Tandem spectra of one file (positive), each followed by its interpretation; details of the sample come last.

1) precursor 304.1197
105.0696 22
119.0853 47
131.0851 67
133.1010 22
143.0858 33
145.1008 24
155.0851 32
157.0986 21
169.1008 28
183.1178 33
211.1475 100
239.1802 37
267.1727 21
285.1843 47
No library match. No formula scored well. Small ions: 169.1008 C13H13+, 155.0851 C12H11+, 145.1008 C11H13+, 143.0858 C11H11+, 133.1010 C10H13+, 131.0851 C10H11+, 119.0853 C9H11+, 105.0696 C8H9+. Retention time: 3.7 min.

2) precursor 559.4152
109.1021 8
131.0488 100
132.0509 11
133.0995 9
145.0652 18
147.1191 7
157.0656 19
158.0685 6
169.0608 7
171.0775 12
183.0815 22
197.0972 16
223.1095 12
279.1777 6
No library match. No formula scored well. Small ions: 109.1021 C8H13+. Retention time: 10.7 min.

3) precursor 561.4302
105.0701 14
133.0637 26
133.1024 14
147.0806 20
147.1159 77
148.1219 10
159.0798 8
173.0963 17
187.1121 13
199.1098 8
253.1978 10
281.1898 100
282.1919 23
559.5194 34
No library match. No formula scored well. Small ions: 105.0701 C8H9+. Retention time: 10.8 min.

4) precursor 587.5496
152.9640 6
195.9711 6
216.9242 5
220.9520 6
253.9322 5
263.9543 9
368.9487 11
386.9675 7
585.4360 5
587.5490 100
Reads as inorganic or metal-containing ion. Confidence 0.80. Retention time: 11.7 min.

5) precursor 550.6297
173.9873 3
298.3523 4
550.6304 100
Tentative composition C38H80N+. A better scan would help confirm this. Retention time: 11.9 min.

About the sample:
Source given for the study: food metagenome
Mass spectrometer: maXis
Preparation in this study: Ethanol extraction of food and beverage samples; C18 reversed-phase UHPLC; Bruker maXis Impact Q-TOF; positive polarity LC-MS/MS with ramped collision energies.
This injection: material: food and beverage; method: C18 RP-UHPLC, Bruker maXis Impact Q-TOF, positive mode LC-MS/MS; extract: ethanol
Dataset: Global Foodomics dataset 3500
Tags: food
